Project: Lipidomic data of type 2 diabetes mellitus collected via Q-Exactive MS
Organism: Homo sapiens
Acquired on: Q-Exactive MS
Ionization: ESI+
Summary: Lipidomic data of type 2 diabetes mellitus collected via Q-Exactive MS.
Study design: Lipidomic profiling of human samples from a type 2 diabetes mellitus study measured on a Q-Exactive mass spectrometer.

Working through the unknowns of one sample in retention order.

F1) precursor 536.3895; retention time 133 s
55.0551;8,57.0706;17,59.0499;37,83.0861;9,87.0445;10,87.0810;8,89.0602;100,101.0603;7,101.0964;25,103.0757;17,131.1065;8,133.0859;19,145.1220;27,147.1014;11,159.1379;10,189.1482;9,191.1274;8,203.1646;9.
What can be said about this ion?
By mass alone: 159.1379 C9H19O2+, 133.0859 C6H13O3+, 103.0757 C5H11O2+, 101.0964 C6H13O+, 101.0603 C5H9O2+, 89.0602 C4H9O2+, 87.0810 C5H11O+, 87.0445 C4H7O2+, 83.0861 C6H11+. Often a marker: 133.0859 (polyethylene glycol unit), 89.0602 (polyethylene glycol unit); isomers are possible.

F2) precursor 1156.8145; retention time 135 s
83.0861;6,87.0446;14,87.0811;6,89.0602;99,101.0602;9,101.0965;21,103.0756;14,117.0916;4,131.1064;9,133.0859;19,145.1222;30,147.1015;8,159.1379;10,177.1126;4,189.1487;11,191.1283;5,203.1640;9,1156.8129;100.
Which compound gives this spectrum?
By mass alone: 147.1015 C7H15O3+, 133.0859 C6H13O3+, 103.0756 C5H11O2+, 101.0965 C6H13O+, 101.0602 C5H9O2+, 89.0602 C4H9O2+, 87.0811 C5H11O+, 87.0446 C4H7O2+, 83.0861 C6H11+. Often a marker: 133.0859 (polyethylene glycol unit), 89.0602 (polyethylene glycol unit); isomers are possible.

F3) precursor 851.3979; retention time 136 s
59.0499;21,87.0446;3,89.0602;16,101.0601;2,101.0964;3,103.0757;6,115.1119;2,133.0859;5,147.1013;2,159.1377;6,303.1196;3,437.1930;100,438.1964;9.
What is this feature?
By mass alone: 133.0859 C6H13O3+, 103.0757 C5H11O2+, 89.0602 C4H9O2+. Often a marker: 89.0602 (polyethylene glycol unit); isomers are possible.

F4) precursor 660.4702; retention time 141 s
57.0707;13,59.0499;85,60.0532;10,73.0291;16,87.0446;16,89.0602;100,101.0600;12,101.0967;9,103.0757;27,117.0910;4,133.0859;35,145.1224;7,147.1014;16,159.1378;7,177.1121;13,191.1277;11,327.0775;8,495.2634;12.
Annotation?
By mass alone: 145.1224 C8H17O2+, 133.0859 C6H13O3+, 103.0757 C5H11O2+, 101.0967 C6H13O+, 101.0600 C5H9O2+, 89.0602 C4H9O2+, 87.0446 C4H7O2+, 73.0291 C3H5O2+. Often a marker: 133.0859 (polyethylene glycol unit), 89.0602 (polyethylene glycol unit); isomers are possible.

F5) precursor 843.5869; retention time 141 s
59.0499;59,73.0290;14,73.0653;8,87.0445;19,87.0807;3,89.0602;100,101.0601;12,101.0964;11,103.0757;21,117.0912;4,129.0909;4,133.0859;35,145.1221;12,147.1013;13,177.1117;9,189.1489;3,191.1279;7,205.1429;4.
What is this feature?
By mass alone: 133.0859 C6H13O3+, 103.0757 C5H11O2+, 101.0964 C6H13O+, 101.0601 C5H9O2+, 89.0602 C4H9O2+, 87.0445 C4H7O2+, 73.0653 C4H9O+, 73.0290 C3H5O2+. Often a marker: 133.0859 (polyethylene glycol unit), 89.0602 (polyethylene glycol unit); isomers are possible.

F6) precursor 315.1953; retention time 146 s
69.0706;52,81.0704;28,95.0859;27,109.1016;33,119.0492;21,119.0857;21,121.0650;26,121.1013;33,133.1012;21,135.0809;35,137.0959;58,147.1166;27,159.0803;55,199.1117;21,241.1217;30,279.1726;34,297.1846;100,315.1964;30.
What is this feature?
Tentatively 4-Oxoretinoic acid, CC(C=CC1=C(C)C(=O)CCC1(C)C)=CC=CC(C)=CC(=O)O (C20H26O3, [M+H]+).
Peak formulas, by exact mass: 315.1964: C20H27O3+ precursor | 199.1117: C14H15O+ | 159.0803: C11H11O+ | 147.1166: C11H15+ | 137.0959: C9H13O+ | 135.0809: C9H11O+ | 133.1012: C10H13+ | 121.1013: C9H13+ | 121.0650: C8H9O+ | 119.0857: C9H11+ | 119.0492: C8H7O+ | 109.1016: C8H13+ | 95.0859: C7H11+ | 81.0704: C6H9+ | 69.0706: C5H9+
Chance of each structure for C20H26O3 [M+H]+: 4-Oxoretinoic acid, CC(C=CC1=C(C)C(=O)CCC1(C)C)=CC=CC(C)=CC(=O)O: 0.53 | DACP analog of retinoic acid, CC(=O)C1=C(C=CC(C)=CC=CC(C)=CC(=O)O)C(C)(C)CC1: 0.06 | other: 0.41

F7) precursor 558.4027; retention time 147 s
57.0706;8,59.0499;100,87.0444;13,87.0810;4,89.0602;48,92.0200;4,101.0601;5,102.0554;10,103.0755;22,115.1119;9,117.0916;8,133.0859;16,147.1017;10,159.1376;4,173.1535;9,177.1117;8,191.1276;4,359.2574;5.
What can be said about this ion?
By mass alone: 147.1017 C7H15O3+, 133.0859 C6H13O3+, 117.0916 C6H13O2+, 115.1119 C7H15O+, 103.0755 C5H11O2+, 102.0554 C4H8NO2+, 89.0602 C4H9O2+, 87.0444 C4H7O2+, 57.0706 C4H9+. Often a marker: 133.0859 (polyethylene glycol unit), 89.0602 (polyethylene glycol unit); isomers are possible.

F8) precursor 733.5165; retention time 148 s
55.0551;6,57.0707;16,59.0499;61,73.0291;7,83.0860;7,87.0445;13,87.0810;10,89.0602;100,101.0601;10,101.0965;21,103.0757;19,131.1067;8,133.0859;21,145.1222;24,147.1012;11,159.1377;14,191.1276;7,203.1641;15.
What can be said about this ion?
By mass alone: 145.1222 C8H17O2+, 133.0859 C6H13O3+, 131.1067 C7H15O2+, 103.0757 C5H11O2+, 101.0965 C6H13O+, 101.0601 C5H9O2+, 89.0602 C4H9O2+, 87.0810 C5H11O+, 87.0445 C4H7O2+, 83.0860 C6H11+, 73.0291 C3H5O2+. Often a marker: 133.0859 (polyethylene glycol unit), 89.0602 (polyethylene glycol unit); isomers are possible.

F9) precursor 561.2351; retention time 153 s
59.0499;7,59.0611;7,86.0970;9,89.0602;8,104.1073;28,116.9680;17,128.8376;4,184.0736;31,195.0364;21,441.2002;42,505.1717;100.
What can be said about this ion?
By mass alone: 104.1073 C5H14NO+, 89.0602 C4H9O2+, 86.0970 C5H12N+, 59.0611 C2H7N2+. Often a marker: 104.1073 (choline); isomers are possible.

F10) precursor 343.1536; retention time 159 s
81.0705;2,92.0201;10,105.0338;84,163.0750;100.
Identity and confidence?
Tentatively Di(propylene glycol) dibenzoate, CC(COCC(C)OC(=O)c1ccccc1)OC(=O)c1ccccc1 (C20H22O5, [M+H]+). Likely class: Benzene and substituted derivatives.
Peak formulas, by exact mass: 163.0750: C10H11O2+ | 105.0338: C7H5O+
Chance of each structure for C20H22O5 [M+H]+: Di(propylene glycol) dibenzoate, CC(COCC(C)OC(=O)c1ccccc1)OC(=O)c1ccccc1: 0.60 | 2-(2-benzoyloxypropoxy)propyl benzoate, CC(COC(=O)c1ccccc1)OCC(C)OC(=O)c1ccccc1: 0.11 | 3-(3-benzoyloxypropoxy)propyl benzoate, O=C(OCCCOCCCOC(=O)c1ccccc1)c1ccccc1: 0.10 | 2-(1-benzoyloxypropan-2-yloxy)propyl benzoate, CC(COC(=O)c1ccccc1)OC(C)COC(=O)c1ccccc1: 0.09 | other: 0.10

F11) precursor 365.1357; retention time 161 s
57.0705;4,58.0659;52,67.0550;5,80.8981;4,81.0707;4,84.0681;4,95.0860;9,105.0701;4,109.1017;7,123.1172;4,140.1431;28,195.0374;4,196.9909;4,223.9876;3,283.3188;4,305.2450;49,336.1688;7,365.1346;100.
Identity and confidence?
By mass alone: 123.1172 C9H15+, 109.1017 C8H13+, 105.0701 C8H9+, 95.0860 C7H11+, 67.0550 C5H7+, 57.0705 C4H9+.

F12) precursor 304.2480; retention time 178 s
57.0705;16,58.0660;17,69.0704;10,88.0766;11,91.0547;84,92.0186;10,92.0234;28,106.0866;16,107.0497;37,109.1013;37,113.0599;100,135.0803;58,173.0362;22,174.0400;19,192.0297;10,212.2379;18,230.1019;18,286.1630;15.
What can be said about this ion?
Best ion formula, uncertain: C16H34NO4+.
Peak formulas, by exact mass: 212.2379: C14H30N+ loss of C2H4O4 | 135.0803: C9H11O+ | 113.0599: C6H9O2+ | 109.1013: C8H13+ | 107.0497: C7H7O+ | 91.0547: C7H7+ | 69.0704: C5H9+ | 57.0705: C4H9+

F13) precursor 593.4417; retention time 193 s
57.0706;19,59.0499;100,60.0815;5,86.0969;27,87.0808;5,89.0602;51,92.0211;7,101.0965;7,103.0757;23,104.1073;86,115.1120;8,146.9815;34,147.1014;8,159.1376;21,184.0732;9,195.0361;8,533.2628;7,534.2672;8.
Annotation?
By mass alone: 115.1120 C7H15O+, 104.1073 C5H14NO+, 103.0757 C5H11O2+, 101.0965 C6H13O+, 89.0602 C4H9O2+, 87.0808 C5H11O+, 86.0969 C5H12N+, 60.0815 C3H10N+, 57.0706 C4H9+. Often a marker: 104.1073 (choline), 89.0602 (polyethylene glycol unit); isomers are possible.

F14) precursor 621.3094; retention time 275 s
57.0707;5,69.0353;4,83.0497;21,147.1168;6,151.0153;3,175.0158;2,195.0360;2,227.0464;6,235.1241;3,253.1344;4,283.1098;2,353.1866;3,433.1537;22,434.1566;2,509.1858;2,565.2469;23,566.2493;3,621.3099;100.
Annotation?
Best ion formula, uncertain: C33H51O7P2+.
Peak formulas, by exact mass: 621.3099: C33H51O7P2+ precursor | 509.1858: C25H35O7P2+ | 433.1537: C19H31O7P2+ | 283.1098: C14H20O4P+ | 227.0464: C10H12O4P+ | 175.0158: C6H8O4P+ | 151.0153: C4H8O4P+ | 147.1168: C11H15+ | 83.0497: C5H7O+ | 57.0707: C4H9+
Chance of each structure for C33H50O7P2 [M+H]+: CC(C)(C)c1ccc(OP2OCC3(CO2)COP(=O)(Oc2ccc(C(C)(C)C)cc2C(C)(C)C)OC3)c(C(C)(C)C)c1: 0.30 | other: 0.70

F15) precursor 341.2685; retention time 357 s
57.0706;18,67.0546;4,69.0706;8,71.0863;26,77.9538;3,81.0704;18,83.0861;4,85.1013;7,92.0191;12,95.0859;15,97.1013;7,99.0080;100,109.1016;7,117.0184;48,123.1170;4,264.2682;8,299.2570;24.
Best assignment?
Likely Bis(2-ethylhexyl), CCCCC(CC)COC(=O)C=CC(=O)OCC(CC)CCCC (C20H36O4, [M+H]+). Likely class: Fatty Acyls.
Peak formulas, by exact mass: 123.1170: C9H15+ | 117.0184: C4H5O4+ | 109.1016: C8H13+ | 99.0080: C4H3O3+ | 97.1013: C7H13+ | 95.0859: C7H11+ | 85.1013: C6H13+ | 83.0861: C6H11+ | 81.0704: C6H9+ | 71.0863: C5H11+ | 69.0706: C5H9+ | 57.0706: C4H9+
Chance of each structure for C20H36O4 [M+H]+: Bis(2-ethylhexyl), CCCCC(CC)COC(=O)C=CC(=O)OCC(CC)CCCC: 0.74 | other: 0.26

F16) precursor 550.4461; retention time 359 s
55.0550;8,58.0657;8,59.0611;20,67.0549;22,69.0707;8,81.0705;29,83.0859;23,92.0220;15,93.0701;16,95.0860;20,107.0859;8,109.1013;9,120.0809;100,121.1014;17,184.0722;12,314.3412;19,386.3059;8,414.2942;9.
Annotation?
By mass alone: 121.1014 C9H13+, 120.0809 C8H10N+, 109.1013 C8H13+, 107.0859 C8H11+, 95.0860 C7H11+, 93.0701 C7H9+, 83.0859 C6H11+, 81.0705 C6H9+, 67.0549 C5H7+, 59.0611 C2H7N2+, 58.0657 C3H8N+. Often a marker: 120.0809 (phenylalanine immonium); isomers are possible.

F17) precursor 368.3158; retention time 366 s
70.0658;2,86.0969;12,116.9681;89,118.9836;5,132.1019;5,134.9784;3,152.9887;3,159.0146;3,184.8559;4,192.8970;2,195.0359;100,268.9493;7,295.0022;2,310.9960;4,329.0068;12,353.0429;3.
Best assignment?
Best ion formula, uncertain: C22H42NO3+. This scan alone may not settle the call. Some main peaks are unassigned, so the spectrum may be mixed.

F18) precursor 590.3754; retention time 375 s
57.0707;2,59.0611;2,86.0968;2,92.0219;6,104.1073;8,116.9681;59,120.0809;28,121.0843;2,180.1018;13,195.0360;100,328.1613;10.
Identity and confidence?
By mass alone: 120.0809 C8H10N+, 104.1073 C5H14NO+. Often a marker: 120.0809 (phenylalanine immonium); isomers are possible.

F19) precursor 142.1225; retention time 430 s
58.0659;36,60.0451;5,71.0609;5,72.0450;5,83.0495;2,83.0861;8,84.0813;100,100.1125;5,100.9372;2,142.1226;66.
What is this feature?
Ion C8H16NO+, likely [M+H]+ of C8H15NO; structure open.
Peak formulas, by exact mass: 142.1226: C8H16NO+ precursor | 100.1125: C6H14N+ loss of C2H2O | 84.0813: C5H10N+ loss of C3H6O | 83.0861: C6H11+ loss of C2H5NO | 72.0450: C3H6NO+ loss of C5H10 | 60.0451: C2H6NO+ loss of C6H10 | 58.0659: C3H8N+ loss of C5H8O

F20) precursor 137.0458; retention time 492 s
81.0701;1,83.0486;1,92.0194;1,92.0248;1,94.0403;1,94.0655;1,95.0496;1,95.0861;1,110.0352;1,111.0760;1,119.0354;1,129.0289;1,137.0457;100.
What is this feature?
Ion C5H5N4O+, likely [M+H]+ of C5H4N4O; structure open.

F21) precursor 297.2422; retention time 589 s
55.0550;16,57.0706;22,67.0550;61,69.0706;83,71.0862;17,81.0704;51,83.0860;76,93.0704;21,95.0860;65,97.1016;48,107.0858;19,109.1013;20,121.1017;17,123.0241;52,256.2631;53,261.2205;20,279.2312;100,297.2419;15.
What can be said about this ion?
Composition C18H33O3+; not identified further.
Peak formulas, by exact mass: 297.2419: C18H33O3+ precursor | 121.1017: C9H13+ | 109.1013: C8H13+ | 107.0858: C8H11+ | 97.1016: C7H13+ | 95.0860: C7H11+ | 93.0704: C7H9+ | 83.0860: C6H11+ | 81.0704: C6H9+ | 71.0862: C5H11+ | 69.0706: C5H9+ | 67.0550: C5H7+ | 57.0706: C4H9+ | 55.0550: C4H7+

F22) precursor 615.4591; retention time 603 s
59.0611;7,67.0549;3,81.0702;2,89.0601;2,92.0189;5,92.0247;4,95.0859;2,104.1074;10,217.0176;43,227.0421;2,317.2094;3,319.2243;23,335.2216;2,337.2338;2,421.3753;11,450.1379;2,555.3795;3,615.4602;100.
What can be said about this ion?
By mass alone: 104.1074 C5H14NO+, 92.0247 C4H2N3+, 81.0702 C6H9+, 67.0549 C5H7+. Often a marker: 104.1074 (choline); isomers are possible.

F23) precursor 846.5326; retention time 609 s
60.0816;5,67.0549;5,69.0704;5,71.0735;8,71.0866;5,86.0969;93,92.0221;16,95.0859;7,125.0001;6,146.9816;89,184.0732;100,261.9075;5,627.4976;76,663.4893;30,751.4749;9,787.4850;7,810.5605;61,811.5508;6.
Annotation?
Precursor loses HCl to 810.5605. By mass alone: 95.0859 C7H11+, 86.0969 C5H12N+, 69.0704 C5H9+.

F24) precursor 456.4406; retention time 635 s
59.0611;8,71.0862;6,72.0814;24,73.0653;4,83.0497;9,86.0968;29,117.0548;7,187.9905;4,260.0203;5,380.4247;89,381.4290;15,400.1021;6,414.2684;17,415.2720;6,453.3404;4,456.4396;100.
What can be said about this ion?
By mass alone: 117.0548 C5H9O3+, 86.0968 C5H12N+, 83.0497 C5H7O+, 72.0814 C4H10N+, 71.0862 C5H11+, 59.0611 C2H7N2+. Often a marker: 86.0968 (leucine or isoleucine immonium); isomers are possible.

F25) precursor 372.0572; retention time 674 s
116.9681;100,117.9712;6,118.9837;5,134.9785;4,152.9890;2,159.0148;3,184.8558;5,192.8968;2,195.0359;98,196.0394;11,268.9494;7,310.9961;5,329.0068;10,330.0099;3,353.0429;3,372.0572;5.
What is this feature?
Candidate ion formulas, none certain: C16H16FKN3O2S+, score 0.62. The first would be C16H16FN3O2S as [M+K]+.
